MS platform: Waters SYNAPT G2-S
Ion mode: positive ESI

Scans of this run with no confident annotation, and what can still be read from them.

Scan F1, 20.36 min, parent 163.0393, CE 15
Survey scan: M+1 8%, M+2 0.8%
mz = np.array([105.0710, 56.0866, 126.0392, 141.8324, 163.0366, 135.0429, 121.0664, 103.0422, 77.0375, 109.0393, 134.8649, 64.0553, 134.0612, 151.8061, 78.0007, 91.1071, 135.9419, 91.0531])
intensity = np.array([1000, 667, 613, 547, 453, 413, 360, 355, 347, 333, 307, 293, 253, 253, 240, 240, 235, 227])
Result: Composition C9H7O3+; not identified further. This scan alone may not settle the call. Much of the strong signal is not assigned to this ion.

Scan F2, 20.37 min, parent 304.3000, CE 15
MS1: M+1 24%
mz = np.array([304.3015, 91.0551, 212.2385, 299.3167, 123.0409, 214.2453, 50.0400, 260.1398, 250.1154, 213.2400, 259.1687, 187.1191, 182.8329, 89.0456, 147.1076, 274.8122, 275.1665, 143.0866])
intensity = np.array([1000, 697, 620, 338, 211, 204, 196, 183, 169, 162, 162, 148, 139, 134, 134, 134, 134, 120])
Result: [M]+ of C21H38N; a weak lead is Benzododecinium, CCCCCCCCCCCC[N+](C)(C)Cc1ccccc1 or something close to it. Much of the strong signal is not assigned to this ion.

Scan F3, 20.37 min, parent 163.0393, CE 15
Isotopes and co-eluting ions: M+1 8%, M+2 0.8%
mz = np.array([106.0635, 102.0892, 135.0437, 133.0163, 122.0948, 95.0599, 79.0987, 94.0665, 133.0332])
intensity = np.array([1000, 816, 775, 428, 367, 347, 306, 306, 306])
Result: Composition C9H7O3+; not identified further. This scan alone may not settle the call. Much of the strong signal is not assigned to this ion.

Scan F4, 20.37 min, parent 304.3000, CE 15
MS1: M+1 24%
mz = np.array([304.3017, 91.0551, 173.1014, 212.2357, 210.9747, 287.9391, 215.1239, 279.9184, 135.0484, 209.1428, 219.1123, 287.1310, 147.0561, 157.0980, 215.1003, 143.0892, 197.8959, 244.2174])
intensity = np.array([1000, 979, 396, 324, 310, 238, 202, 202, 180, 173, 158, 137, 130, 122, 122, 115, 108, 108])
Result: [M]+ of C21H38N: Benzododecinium, CCCCCCCCCCCC[N+](C)(C)Cc1ccccc1, or an isomer much like it.

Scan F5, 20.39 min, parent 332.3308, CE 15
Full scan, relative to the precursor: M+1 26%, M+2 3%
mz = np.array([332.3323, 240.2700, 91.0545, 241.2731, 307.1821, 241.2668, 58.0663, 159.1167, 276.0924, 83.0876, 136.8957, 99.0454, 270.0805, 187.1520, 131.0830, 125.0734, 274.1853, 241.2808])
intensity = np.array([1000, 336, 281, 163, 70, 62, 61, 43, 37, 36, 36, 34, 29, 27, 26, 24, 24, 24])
annotation = ["C23H42N+ (precursor)", "C16H34N+ (loss of C7H8)", "C7H7+", "", "", "", "C3H8N+", "C12H15+ (loss of C11H27N)", "", "", "", "", "", "", "", "", "", ""]
Result: [M]+ of C23H42N; a weak lead is Benzyl-dimethyl-tetradecylammonium, CCCCCCCCCCCCCC[N+](C)(C)Cc1ccccc1 or something close to it. Estimated probability 0.62.
Structure candidates for C23H42N [M]+, most likely first: Benzyl-dimethyl-tetradecylammonium, CCCCCCCCCCCCCC[N+](C)(C)Cc1ccccc1, p=0.62; other, p=0.38

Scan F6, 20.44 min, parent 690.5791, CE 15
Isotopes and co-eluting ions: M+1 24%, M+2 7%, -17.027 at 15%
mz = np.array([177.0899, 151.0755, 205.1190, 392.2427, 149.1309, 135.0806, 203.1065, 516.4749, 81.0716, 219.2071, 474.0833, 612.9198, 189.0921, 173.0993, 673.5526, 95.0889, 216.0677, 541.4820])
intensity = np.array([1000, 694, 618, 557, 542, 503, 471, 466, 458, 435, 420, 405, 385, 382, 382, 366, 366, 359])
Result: Mass differences fit NH3 to 673.5526. Candidate ion formulas, none certain: C41H76N3O5+ 0.20. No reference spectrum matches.

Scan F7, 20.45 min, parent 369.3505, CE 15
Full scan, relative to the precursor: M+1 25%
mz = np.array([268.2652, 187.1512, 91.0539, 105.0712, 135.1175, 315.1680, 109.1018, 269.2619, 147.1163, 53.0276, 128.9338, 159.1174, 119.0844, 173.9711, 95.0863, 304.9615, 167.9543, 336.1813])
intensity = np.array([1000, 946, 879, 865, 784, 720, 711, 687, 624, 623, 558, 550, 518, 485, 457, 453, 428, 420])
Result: Best ion formula, uncertain: C27H45+. This spectrum alone may not be enough to confirm it. Much of the strong signal is not assigned to this ion.

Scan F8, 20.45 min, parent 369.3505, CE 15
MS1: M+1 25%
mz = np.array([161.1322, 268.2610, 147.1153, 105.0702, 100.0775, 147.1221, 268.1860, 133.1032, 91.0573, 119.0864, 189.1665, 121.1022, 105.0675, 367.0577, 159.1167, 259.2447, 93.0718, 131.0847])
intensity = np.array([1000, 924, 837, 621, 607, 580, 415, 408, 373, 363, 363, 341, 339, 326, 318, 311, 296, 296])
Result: Best ion formula, uncertain: C27H45+. This spectrum alone may not be enough to confirm it. Much of the strong signal is not assigned to this ion.
